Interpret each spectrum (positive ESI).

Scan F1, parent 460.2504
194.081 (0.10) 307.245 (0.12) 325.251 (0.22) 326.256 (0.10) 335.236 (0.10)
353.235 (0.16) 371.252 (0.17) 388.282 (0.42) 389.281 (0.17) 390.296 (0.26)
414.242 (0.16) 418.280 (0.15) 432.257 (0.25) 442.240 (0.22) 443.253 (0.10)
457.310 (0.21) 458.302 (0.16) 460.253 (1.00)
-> Precursor loses H2O to 442.240, CO to 432.257. Formula: undetermined. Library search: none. RT = 4.0 min

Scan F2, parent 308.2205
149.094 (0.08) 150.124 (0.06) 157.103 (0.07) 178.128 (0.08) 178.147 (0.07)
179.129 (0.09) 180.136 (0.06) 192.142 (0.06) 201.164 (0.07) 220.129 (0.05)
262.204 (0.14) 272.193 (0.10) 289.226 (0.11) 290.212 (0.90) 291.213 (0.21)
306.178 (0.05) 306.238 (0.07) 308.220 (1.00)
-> Ion formula probably C18H30NO3+. Confidence 0.80. RT = 4.0 min.
Peak formulas, by exact mass: 201.164: C15H21+ (C3H9NO3 lost); 290.212: C18H28NO2+ (H2O lost); 308.220: C18H30NO3+ precursor

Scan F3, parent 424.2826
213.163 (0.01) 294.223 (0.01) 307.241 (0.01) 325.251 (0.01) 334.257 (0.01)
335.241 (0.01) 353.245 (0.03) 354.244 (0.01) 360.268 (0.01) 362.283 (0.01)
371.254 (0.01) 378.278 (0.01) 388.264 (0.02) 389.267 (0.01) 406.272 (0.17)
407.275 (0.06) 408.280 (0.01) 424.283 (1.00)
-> Ion formula probably C27H38NO3+. Confidence 0.76. RT = 4.2 min.
Peak formulas, by exact mass: 213.163: C16H21+; 307.241: C23H31+ (C4H7NO3 lost); 325.251: C23H33O+ (C4H5NO2 lost); 353.245: C24H33O2+ (C3H5NO lost); 354.244: C23H32NO2+ (C4H6O lost); 360.268: C26H34N+ (CH2O2 + H2O lost); 371.254: C24H35O3+ (C3H3N lost); 378.278: C26H36NO+ (CH2O2 lost); 388.264: C27H34NO+ (2 H2O lost); 406.272: C27H36NO2+ (H2O lost); 424.283: C27H38NO3+ precursor
Structure candidates for C27H37NO3 [M+H]+, most likely first: CC1c2ccc3c(c2C2(O)CC4CCC1N2C4)CC1C3CC(O)C2CC(O)CCC21C (10%); other (90%)

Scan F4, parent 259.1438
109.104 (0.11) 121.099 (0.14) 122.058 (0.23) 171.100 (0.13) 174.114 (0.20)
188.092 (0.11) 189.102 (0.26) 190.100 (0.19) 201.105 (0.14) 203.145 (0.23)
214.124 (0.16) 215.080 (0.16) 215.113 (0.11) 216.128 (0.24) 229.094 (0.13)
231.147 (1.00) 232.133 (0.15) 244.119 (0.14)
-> Precursor loses HCN to 232.133, CH3NO to 214.124. Formula candidates: C15H19N2O2+ (score 0.52, explains 50%). Top candidate: [M+H]+ of C15H18N2O2. Assuming C15H19N2O2+: peaks explained: 232.133 C14H18NO2+, 231.147 C14H19N2O+, 215.080 C12H11N2O2+, 214.124 C14H16NO+, 189.102 C11H13N2O+. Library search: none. RT = 4.4 min

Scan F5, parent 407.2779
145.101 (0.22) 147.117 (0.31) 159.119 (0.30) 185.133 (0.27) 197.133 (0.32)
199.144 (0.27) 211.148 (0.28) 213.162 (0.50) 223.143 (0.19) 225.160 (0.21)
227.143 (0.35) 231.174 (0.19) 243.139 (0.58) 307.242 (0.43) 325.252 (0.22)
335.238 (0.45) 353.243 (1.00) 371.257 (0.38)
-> Composition C24H39O5+; not identified further. RT = 4.7 min

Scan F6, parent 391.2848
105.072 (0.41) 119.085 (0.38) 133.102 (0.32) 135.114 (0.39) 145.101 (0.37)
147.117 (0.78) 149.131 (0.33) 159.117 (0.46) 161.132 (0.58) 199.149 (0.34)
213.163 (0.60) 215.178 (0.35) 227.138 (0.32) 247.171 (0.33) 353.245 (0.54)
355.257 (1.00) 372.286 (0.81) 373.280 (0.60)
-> Composition C24H39O4+; not identified further. RT = 4.8 min

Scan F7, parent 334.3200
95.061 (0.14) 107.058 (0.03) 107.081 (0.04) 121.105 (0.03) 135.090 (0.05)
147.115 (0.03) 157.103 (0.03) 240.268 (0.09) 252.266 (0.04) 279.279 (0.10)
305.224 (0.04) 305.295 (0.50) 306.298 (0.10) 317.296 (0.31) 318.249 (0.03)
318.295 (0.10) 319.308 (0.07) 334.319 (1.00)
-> Ion formula probably C21H40N3+. Confidence 0.78. RT = 4.9 min.
Peak formulas, by exact mass: 95.061: C5H7N2+; 135.090: C8H11N2+ (C13H29N lost); 240.268: C16H34N+ (C5H6N2 lost); 252.266: C17H34N+ (C4H6N2 lost); 279.279: C18H35N2+ (C3H5N lost); 305.295: C20H37N2+ (CH3N lost); 317.296: C21H37N2+ (NH3 lost); 334.319: C21H40N3+ precursor

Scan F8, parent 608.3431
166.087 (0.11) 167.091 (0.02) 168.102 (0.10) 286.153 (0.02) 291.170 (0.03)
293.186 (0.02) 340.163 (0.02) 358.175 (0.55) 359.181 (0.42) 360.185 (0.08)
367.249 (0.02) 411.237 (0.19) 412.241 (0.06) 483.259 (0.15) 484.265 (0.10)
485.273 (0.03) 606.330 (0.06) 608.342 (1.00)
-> Formula candidates: C32H50NO10+ (score 0.12, explains 97%). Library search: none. RT = 4.0 min

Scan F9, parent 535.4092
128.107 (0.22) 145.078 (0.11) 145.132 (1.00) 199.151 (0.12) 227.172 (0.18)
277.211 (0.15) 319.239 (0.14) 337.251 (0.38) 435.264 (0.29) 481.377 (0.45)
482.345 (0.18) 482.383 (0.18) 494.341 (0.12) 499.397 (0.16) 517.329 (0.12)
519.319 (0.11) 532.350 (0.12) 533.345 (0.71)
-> Ion formula probably C31H55N2O5+. RT = 4.7 min

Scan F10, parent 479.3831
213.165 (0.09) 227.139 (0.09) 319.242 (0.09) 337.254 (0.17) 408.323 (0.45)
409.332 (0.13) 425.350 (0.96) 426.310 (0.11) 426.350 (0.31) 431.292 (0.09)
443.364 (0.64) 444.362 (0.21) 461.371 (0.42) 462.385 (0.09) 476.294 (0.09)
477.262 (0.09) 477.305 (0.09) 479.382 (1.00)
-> [M+H]+ of C28H50N2O4; probably Putrescine-CA, CC(CCC(=O)NCCCCN)C1CCC2C3C(O)CC4CC(O)CCC4(C)C3CC(O)C12C or a near isomer. Class: Steroids and steroid derivatives. Confidence 0.86. RT = 4.1 min.
Peak formulas, by exact mass: 213.165: C16H21+; 227.139: C11H19N2O3+; 409.332: C25H45O4+ (C3H6N2 lost); 425.350: C28H45N2O+ (3 H2O lost); 443.364: C28H47N2O2+ (2 H2O lost); 461.371: C28H49N2O3+ (H2O lost); 479.382: C28H51N2O4+ precursor
Structure candidates for C28H50N2O4 [M+H]+, most likely first: Putrescine-CA, CC(CCC(=O)NCCCCN)C1CCC2C3C(O)CC4CC(O)CCC4(C)C3CC(O)C12C (46%); CC(CCC(=O)NCCCCN)C1CCC2C3C(O)C(O)C4CC(O)CCC4(C)C3CCC12C (in silico) (3%); other (51%)

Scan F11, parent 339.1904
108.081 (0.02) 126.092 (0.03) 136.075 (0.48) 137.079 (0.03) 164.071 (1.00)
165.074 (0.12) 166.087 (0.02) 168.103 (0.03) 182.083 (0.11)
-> Formula candidates: C17H27N2O5+ (score 0.57, explains 90%). Top candidate: [M+H]+ of C17H26N2O5. Assuming C17H27N2O5+: assigned ions: 164.071 C9H10NO2+, 136.075 C8H10NO+. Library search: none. RT = 3.6 min

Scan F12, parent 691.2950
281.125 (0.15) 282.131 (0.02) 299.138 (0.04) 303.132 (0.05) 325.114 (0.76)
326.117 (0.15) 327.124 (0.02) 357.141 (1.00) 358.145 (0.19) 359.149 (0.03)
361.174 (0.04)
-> Ion formula probably C34H44N4NaO10+. This ion alone may not settle the call. Confidence 0.61. RT = 3.7 min

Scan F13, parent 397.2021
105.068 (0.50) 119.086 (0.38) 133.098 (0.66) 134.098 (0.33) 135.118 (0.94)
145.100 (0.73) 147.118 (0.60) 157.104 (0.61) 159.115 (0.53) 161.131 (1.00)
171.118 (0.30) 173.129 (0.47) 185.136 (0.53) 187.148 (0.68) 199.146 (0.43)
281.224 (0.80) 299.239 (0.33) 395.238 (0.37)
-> Composition C21H33O5S+; not identified further. RT = 3.8 min

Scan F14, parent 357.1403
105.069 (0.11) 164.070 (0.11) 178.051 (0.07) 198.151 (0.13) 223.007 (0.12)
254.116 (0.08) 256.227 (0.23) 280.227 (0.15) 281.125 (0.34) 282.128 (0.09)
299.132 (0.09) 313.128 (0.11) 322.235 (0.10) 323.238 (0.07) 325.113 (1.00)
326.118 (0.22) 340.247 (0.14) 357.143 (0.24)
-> Ion formula probably C19H21N2O5+. A better scan would help confirm this. Some main peaks are unassigned, so the spectrum may be mixed. RT = 3.7 min

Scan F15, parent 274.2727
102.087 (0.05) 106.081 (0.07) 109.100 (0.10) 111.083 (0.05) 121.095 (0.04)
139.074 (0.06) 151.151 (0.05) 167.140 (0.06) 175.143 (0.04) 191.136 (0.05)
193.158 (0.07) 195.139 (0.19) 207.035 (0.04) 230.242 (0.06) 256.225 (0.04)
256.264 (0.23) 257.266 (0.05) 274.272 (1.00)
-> Ion formula probably C16H36NO2+. RT = 4.8 min

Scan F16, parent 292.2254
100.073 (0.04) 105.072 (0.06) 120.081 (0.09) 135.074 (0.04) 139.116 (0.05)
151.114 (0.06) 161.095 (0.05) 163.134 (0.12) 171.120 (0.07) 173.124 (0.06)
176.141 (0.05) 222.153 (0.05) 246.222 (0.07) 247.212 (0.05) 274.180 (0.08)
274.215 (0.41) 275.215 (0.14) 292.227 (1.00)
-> C18H30NO2+; most likely C18H29NO2 as [M+H]+. No structure assigned. RT = 4.0 min

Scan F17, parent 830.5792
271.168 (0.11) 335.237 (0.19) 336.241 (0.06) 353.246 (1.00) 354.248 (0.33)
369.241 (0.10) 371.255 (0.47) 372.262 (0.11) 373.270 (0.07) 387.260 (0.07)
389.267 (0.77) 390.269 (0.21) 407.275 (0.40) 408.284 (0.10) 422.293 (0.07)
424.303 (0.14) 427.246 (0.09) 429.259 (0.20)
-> Ion formula probably C48H80NO10+. This ion alone may not settle the call. Confidence 0.73. RT = 4.7 min.
Peak formulas, by exact mass: 271.168: C18H23O2+; 335.237: C24H31O+; 353.246: C24H33O2+; 369.241: C24H33O3+; 371.255: C24H35O3+; 373.270: C24H37O3+; 389.267: C24H37O4+; 422.293: C24H40NO5+; 427.246: C26H35O5+

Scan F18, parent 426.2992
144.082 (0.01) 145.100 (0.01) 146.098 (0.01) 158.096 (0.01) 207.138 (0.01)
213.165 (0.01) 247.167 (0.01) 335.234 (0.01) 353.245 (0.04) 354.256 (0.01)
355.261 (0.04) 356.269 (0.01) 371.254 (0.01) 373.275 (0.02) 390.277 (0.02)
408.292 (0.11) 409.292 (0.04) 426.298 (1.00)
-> Precursor loses H2O to 408.292, 2 H2O to 390.277, C3H9NO2 to 335.234. By mass alone: 158.096 C11H12N+. Formula: undetermined. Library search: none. RT = 4.5 min

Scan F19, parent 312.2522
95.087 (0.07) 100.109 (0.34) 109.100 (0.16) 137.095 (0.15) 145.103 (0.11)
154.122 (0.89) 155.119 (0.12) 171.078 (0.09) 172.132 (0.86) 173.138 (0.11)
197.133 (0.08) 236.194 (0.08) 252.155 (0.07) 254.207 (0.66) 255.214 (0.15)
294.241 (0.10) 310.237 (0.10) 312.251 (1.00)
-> C18H34NO3+; most likely C18H33NO3 as [M+H]+. No structure assigned. Confidence 0.75. RT = 3.7 min.
Peak formulas, by exact mass: 95.087: C7H11+; 109.100: C8H13+; 137.095: C9H13O+ (C9H21NO2 lost); 154.122: C9H16NO+ (C9H18O2 lost); 172.132: C9H18NO2+ (C9H16O lost); 294.241: C18H32NO2+ (H2O lost); 312.251: C18H34NO3+ precursor

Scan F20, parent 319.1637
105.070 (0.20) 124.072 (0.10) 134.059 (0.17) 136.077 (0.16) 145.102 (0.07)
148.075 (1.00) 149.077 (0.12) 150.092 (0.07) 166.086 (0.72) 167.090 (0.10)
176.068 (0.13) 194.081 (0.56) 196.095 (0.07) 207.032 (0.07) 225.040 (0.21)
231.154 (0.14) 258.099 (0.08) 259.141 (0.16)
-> C17H23N2O4+; most likely C17H22N2O4 as [M+H]+. No structure assigned. Confidence 0.83. RT = 3.7 min.
Peak formulas, by exact mass: 105.070: C8H9+; 134.059: C8H8NO+ (C9H15NO3 lost); 145.102: C11H13+ (C6H10N2O4 lost); 148.075: C9H10NO+ (C8H13NO3 lost); 150.092: C9H12NO+ (C8H11NO3 lost); 166.086: C9H12NO2+ (C8H11NO2 lost); 194.081: C10H12NO3+ (C7H11NO lost); 196.095: C10H14NO3+ (C7H9NO lost)

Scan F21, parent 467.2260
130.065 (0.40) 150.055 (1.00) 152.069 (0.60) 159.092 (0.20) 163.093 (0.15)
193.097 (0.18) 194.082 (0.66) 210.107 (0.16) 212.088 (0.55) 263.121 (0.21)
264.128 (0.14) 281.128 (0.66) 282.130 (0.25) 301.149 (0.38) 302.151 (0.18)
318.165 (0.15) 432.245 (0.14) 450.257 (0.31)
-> By mass alone: 130.065 C9H8N+. Formula: undetermined. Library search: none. RT = 3.7 min

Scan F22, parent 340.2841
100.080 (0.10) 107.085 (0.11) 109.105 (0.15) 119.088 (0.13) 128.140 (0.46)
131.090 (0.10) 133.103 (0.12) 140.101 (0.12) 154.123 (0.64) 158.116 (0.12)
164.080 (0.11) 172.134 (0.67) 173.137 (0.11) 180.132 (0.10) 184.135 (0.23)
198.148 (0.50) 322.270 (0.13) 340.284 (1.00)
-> Composition C20H38NO3+; not identified further. RT = 4.4 min

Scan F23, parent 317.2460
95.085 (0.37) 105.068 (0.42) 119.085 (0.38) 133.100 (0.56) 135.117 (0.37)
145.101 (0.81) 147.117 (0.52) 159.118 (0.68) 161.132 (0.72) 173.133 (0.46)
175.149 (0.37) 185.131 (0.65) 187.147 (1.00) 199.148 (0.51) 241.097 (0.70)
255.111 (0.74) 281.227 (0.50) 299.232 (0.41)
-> C21H33O2+; most likely C21H32O2 as [M+H]+. No structure assigned. Class: Steroids and steroid derivatives. Confidence 0.77. RT = 4.1 min.
Peak formulas, by exact mass: 95.085: C7H11+; 105.068: C8H9+; 119.085: C9H11+ (C12H22O2 lost); 133.100: C10H13+ (C11H20O2 lost); 135.117: C10H15+ (C11H18O2 lost); 145.101: C11H13+ (C10H20O2 lost); 147.117: C11H15+ (C10H18O2 lost); 161.132: C12H17+ (C9H16O2 lost); 173.133: C13H17+ (C8H16O2 lost); 175.149: C13H19+ (C8H14O2 lost); 185.131: C14H17+ (C7H16O2 lost); 187.147: C14H19+ (C7H14O2 lost); 199.148: C15H19+ (C6H14O2 lost); 281.227: C21H29+ (2 H2O lost)
Structure candidates, most likely first: CC(=O)C1=CCC2C3CCC4CC(O)CCC4(C)C3CCC12C as [M+H]+ (11%); CC(=O)C1(O)CCC2C3CCC4CC(O)CCC4(C)C3CCC21C as [M+H-H2O]+ (5%); 3alpha,12alpha-Dihydroxy-5beta-pregnan-20-one, CC(=O)C1CCC2C3CCC4CC(O)CCC4(C)C3CC(O)C12C as [M+H-H2O]+ (3%); other (81%)

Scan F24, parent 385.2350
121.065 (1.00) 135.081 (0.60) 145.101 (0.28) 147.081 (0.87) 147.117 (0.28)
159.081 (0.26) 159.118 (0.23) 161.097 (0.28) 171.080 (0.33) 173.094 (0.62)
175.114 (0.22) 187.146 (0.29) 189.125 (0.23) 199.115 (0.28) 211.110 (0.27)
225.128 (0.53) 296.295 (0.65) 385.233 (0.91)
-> C24H33O4+; most likely C24H32O4 as [M+H]+. No structure assigned. Class: Steroids and steroid derivatives. Confidence 0.78. RT = 5.0 min.
Peak formulas, by exact mass: 121.065: C8H9O+; 135.081: C9H11O+; 145.101: C11H13+; 147.081: C10H11O+; 147.117: C11H15+; 159.081: C11H11O+; 159.118: C12H15+; 161.097: C11H13O+; 171.080: C12H11O+; 187.146: C14H19+ (C10H14O4 lost); 211.110: C15H15O+ (C9H18O3 lost); 225.128: C16H17O+ (C8H16O3 lost); 385.233: C24H33O4+ precursor
Structure candidates for C24H32O4 [M+H]+, most likely first: CC(C=CC(=O)O)C1CCC2C3CCC4=CC(=O)C=CC4(C)C3CC(O)C12C (11%); CC12C=CC(=O)C=C1CCC1C2CCC2(C)C1C1CCC1C2(O)CCC(=O)O (4%); other (85%)

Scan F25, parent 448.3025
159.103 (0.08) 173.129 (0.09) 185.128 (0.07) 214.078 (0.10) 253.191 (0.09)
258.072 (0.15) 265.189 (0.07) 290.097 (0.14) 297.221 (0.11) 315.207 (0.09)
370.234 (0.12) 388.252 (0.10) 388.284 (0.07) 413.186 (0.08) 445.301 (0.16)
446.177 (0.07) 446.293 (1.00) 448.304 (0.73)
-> Composition C26H42NO5+; not identified further. A better scan would help confirm this. RT = 3.9 min

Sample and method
Source given for the study: animalia
Instrument: maXis
Preparation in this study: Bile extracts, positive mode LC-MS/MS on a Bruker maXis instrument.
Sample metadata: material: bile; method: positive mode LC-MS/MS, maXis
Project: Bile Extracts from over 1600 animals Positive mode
Tags: Bile Acids, Animals, Bile Salts
